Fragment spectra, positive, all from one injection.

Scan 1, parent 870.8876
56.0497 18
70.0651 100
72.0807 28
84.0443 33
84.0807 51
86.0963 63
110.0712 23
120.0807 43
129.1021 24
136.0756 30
Fragments with one fitting formula: 136.0756 C8H10NO+, 110.0712 C5H8N3+, 86.0963 C5H12N+, 84.0807 C5H10N+, 84.0443 C4H6NO+, 72.0807 C4H10N+, 70.0651 C4H8N+, 56.0497 C3H6N+. Retention time: 5.3 min.

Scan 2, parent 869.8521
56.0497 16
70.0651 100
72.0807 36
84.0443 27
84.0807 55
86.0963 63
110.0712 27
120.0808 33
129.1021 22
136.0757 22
Fragments with one fitting formula: 136.0757 C8H10NO+, 110.0712 C5H8N3+, 86.0963 C5H12N+, 84.0807 C5H10N+, 84.0443 C4H6NO+, 72.0807 C4H10N+, 70.0651 C4H8N+, 56.0497 C3H6N+. Retention time: 5.3 min.

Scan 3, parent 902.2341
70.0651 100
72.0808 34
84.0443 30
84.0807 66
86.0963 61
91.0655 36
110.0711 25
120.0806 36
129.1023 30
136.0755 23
Fragments with one fitting formula: 136.0755 C8H10NO+, 110.0711 C5H8N3+, 86.0963 C5H12N+, 84.0807 C5H10N+, 84.0443 C4H6NO+, 72.0808 C4H10N+, 70.0651 C4H8N+. Retention time: 5.3 min.

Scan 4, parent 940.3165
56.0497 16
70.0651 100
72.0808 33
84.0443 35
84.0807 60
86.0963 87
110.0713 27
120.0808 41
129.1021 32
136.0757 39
Fragments with one fitting formula: 136.0757 C8H10NO+, 110.0713 C5H8N3+, 86.0963 C5H12N+, 84.0807 C5H10N+, 84.0443 C4H6NO+, 72.0808 C4H10N+, 70.0651 C4H8N+, 56.0497 C3H6N+. Retention time: 5.3 min.

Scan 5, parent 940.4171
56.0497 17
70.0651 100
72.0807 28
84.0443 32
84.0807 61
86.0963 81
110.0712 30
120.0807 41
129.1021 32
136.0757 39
Fragments with one fitting formula: 136.0757 C8H10NO+, 110.0712 C5H8N3+, 86.0963 C5H12N+, 84.0807 C5H10N+, 84.0443 C4H6NO+, 72.0807 C4H10N+, 70.0651 C4H8N+, 56.0497 C3H6N+. Retention time: 5.3 min.

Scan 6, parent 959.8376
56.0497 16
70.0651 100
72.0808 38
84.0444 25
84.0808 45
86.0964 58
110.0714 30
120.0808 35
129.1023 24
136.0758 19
Fragments with one fitting formula: 136.0758 C8H10NO+, 110.0714 C5H8N3+, 86.0964 C5H12N+, 84.0808 C5H10N+, 84.0444 C4H6NO+, 72.0808 C4H10N+, 70.0651 C4H8N+, 56.0497 C3H6N+. Retention time: 5.3 min.

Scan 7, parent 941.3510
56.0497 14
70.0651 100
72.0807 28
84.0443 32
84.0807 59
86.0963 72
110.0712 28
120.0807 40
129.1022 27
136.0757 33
Fragments with one fitting formula: 136.0757 C8H10NO+, 110.0712 C5H8N3+, 86.0963 C5H12N+, 84.0807 C5H10N+, 84.0443 C4H6NO+, 72.0807 C4H10N+, 70.0651 C4H8N+, 56.0497 C3H6N+. Retention time: 5.3 min.

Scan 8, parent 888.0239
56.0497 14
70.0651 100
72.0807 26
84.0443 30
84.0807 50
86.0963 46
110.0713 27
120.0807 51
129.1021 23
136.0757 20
Fragments with one fitting formula: 136.0757 C8H10NO+, 110.0713 C5H8N3+, 86.0963 C5H12N+, 84.0807 C5H10N+, 84.0443 C4H6NO+, 72.0807 C4H10N+, 70.0651 C4H8N+, 56.0497 C3H6N+. Retention time: 5.3 min.

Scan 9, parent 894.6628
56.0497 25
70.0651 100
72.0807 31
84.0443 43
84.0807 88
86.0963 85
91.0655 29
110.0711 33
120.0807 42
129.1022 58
Fragments with one fitting formula: 110.0711 C5H8N3+, 86.0963 C5H12N+, 84.0807 C5H10N+, 84.0443 C4H6NO+, 72.0807 C4H10N+, 70.0651 C4H8N+, 56.0497 C3H6N+. Retention time: 5.3 min.

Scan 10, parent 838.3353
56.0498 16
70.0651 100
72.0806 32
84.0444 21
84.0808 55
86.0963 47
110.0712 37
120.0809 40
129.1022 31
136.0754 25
Fragments with one fitting formula: 136.0754 C8H10NO+, 110.0712 C5H8N3+, 86.0963 C5H12N+, 84.0808 C5H10N+, 84.0444 C4H6NO+, 72.0806 C4H10N+, 70.0651 C4H8N+, 56.0498 C3H6N+. Retention time: 5.3 min.

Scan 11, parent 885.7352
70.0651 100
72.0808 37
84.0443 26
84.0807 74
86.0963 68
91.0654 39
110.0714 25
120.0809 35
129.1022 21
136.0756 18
Fragments with one fitting formula: 136.0756 C8H10NO+, 110.0714 C5H8N3+, 86.0963 C5H12N+, 84.0807 C5H10N+, 84.0443 C4H6NO+, 72.0808 C4H10N+, 70.0651 C4H8N+. Retention time: 5.3 min.

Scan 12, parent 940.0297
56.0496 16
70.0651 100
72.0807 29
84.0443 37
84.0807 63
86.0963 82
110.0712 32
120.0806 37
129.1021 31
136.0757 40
Fragments with one fitting formula: 136.0757 C8H10NO+, 110.0712 C5H8N3+, 86.0963 C5H12N+, 84.0807 C5H10N+, 84.0443 C4H6NO+, 72.0807 C4H10N+, 70.0651 C4H8N+, 56.0496 C3H6N+. Retention time: 5.3 min.

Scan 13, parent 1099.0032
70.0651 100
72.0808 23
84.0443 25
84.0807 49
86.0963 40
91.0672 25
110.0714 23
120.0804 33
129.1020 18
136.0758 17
Fragments with one fitting formula: 136.0758 C8H10NO+, 110.0714 C5H8N3+, 86.0963 C5H12N+, 84.0807 C5H10N+, 84.0443 C4H6NO+, 72.0808 C4H10N+, 70.0651 C4H8N+. Retention time: 5.3 min.

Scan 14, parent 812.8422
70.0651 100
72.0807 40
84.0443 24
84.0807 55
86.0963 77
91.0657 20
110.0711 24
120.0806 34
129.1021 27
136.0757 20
Fragments with one fitting formula: 136.0757 C8H10NO+, 110.0711 C5H8N3+, 86.0963 C5H12N+, 84.0807 C5H10N+, 84.0443 C4H6NO+, 72.0807 C4H10N+, 70.0651 C4H8N+. Retention time: 5.4 min.

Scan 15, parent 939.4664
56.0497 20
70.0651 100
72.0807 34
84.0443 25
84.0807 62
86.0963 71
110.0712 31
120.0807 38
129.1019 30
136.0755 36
Fragments with one fitting formula: 136.0755 C8H10NO+, 110.0712 C5H8N3+, 86.0963 C5H12N+, 84.0807 C5H10N+, 84.0443 C4H6NO+, 72.0807 C4H10N+, 70.0651 C4H8N+, 56.0497 C3H6N+. Retention time: 5.4 min.

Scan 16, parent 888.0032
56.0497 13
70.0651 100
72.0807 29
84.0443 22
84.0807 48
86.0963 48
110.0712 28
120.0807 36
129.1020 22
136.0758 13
Fragments with one fitting formula: 136.0758 C8H10NO+, 110.0712 C5H8N3+, 86.0963 C5H12N+, 84.0807 C5H10N+, 84.0443 C4H6NO+, 72.0807 C4H10N+, 70.0651 C4H8N+, 56.0497 C3H6N+. Retention time: 5.4 min.

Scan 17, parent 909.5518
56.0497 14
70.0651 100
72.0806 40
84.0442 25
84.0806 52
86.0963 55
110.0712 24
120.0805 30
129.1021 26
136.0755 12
Fragments with one fitting formula: 136.0755 C8H10NO+, 110.0712 C5H8N3+, 86.0963 C5H12N+, 84.0806 C5H10N+, 84.0442 C4H6NO+, 72.0806 C4H10N+, 70.0651 C4H8N+, 56.0497 C3H6N+. Retention time: 5.4 min.

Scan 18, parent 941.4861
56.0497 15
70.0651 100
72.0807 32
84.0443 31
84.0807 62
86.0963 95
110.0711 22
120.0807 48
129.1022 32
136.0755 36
Fragments with one fitting formula: 136.0755 C8H10NO+, 110.0711 C5H8N3+, 86.0963 C5H12N+, 84.0807 C5H10N+, 84.0443 C4H6NO+, 72.0807 C4H10N+, 70.0651 C4H8N+, 56.0497 C3H6N+. Retention time: 5.4 min.

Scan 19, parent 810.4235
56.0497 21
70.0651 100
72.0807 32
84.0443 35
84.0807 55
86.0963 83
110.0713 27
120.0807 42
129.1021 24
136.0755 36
Fragments with one fitting formula: 136.0755 C8H10NO+, 110.0713 C5H8N3+, 86.0963 C5H12N+, 84.0807 C5H10N+, 84.0443 C4H6NO+, 72.0807 C4H10N+, 70.0651 C4H8N+, 56.0497 C3H6N+. Retention time: 5.4 min.

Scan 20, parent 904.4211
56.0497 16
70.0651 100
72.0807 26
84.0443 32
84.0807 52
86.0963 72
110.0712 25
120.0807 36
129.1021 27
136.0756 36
Fragments with one fitting formula: 136.0756 C8H10NO+, 110.0712 C5H8N3+, 86.0963 C5H12N+, 84.0807 C5H10N+, 84.0443 C4H6NO+, 72.0807 C4H10N+, 70.0651 C4H8N+, 56.0497 C3H6N+. Retention time: 5.4 min.

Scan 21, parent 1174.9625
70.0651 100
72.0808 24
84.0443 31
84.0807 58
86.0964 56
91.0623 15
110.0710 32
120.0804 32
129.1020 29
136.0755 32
Fragments with one fitting formula: 136.0755 C8H10NO+, 110.0710 C5H8N3+, 86.0964 C5H12N+, 84.0807 C5H10N+, 84.0443 C4H6NO+, 72.0808 C4H10N+, 70.0651 C4H8N+. Retention time: 5.4 min.

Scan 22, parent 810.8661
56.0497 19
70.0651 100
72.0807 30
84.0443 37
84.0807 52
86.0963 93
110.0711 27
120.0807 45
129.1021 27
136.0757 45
Fragments with one fitting formula: 136.0757 C8H10NO+, 110.0711 C5H8N3+, 86.0963 C5H12N+, 84.0807 C5H10N+, 84.0443 C4H6NO+, 72.0807 C4H10N+, 70.0651 C4H8N+, 56.0497 C3H6N+. Retention time: 5.4 min.

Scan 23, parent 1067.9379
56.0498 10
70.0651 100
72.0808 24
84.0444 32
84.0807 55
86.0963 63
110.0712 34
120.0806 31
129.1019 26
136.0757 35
Fragments with one fitting formula: 136.0757 C8H10NO+, 110.0712 C5H8N3+, 86.0963 C5H12N+, 84.0807 C5H10N+, 84.0444 C4H6NO+, 72.0808 C4H10N+, 70.0651 C4H8N+, 56.0498 C3H6N+. Retention time: 5.4 min.

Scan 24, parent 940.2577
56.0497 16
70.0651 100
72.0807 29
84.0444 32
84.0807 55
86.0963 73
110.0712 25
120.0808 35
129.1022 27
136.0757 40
Fragments with one fitting formula: 136.0757 C8H10NO+, 110.0712 C5H8N3+, 86.0963 C5H12N+, 84.0807 C5H10N+, 84.0444 C4H6NO+, 72.0807 C4H10N+, 70.0651 C4H8N+, 56.0497 C3H6N+. Retention time: 5.5 min.

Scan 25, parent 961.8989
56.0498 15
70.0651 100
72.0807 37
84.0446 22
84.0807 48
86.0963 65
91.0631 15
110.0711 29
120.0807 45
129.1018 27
Fragments with one fitting formula: 110.0711 C5H8N3+, 86.0963 C5H12N+, 84.0807 C5H10N+, 84.0446 C4H6NO+, 72.0807 C4H10N+, 70.0651 C4H8N+, 56.0498 C3H6N+. Retention time: 5.5 min.

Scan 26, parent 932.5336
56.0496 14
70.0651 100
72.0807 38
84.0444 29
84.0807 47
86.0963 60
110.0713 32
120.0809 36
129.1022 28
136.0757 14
Fragments with one fitting formula: 136.0757 C8H10NO+, 110.0713 C5H8N3+, 86.0963 C5H12N+, 84.0807 C5H10N+, 84.0444 C4H6NO+, 72.0807 C4H10N+, 70.0651 C4H8N+, 56.0496 C3H6N+. Retention time: 5.5 min.

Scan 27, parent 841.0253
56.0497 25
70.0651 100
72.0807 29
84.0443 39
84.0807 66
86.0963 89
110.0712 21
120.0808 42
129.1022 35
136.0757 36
Fragments with one fitting formula: 136.0757 C8H10NO+, 110.0712 C5H8N3+, 86.0963 C5H12N+, 84.0807 C5H10N+, 84.0443 C4H6NO+, 72.0807 C4H10N+, 70.0651 C4H8N+, 56.0497 C3H6N+. Retention time: 5.5 min.

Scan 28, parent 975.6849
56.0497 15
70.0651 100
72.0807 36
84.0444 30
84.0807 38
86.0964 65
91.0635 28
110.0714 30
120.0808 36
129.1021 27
Fragments with one fitting formula: 110.0714 C5H8N3+, 86.0964 C5H12N+, 84.0807 C5H10N+, 84.0444 C4H6NO+, 72.0807 C4H10N+, 70.0651 C4H8N+, 56.0497 C3H6N+. Retention time: 5.5 min.

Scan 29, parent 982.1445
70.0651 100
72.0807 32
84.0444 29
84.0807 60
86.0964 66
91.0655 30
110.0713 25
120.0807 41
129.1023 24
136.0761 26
Fragments with one fitting formula: 136.0761 C8H10NO+, 110.0713 C5H8N3+, 86.0964 C5H12N+, 84.0807 C5H10N+, 84.0444 C4H6NO+, 72.0807 C4H10N+, 70.0651 C4H8N+. Retention time: 5.5 min.

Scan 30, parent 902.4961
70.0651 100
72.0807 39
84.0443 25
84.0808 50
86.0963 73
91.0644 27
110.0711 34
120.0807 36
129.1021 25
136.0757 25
Fragments with one fitting formula: 136.0757 C8H10NO+, 110.0711 C5H8N3+, 86.0963 C5H12N+, 84.0808 C5H10N+, 84.0443 C4H6NO+, 72.0807 C4H10N+, 70.0651 C4H8N+. Retention time: 5.5 min.

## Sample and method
Organism or sample type: Mus musculus
Acquired on: Q Exactive
Preparation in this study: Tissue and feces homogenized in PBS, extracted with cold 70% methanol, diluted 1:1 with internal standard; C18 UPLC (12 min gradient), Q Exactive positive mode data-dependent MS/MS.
This injection: genotype: Baat knockout; material: liver; extract: 70% methanol
Dataset: BAAT knockout mouse metabolome
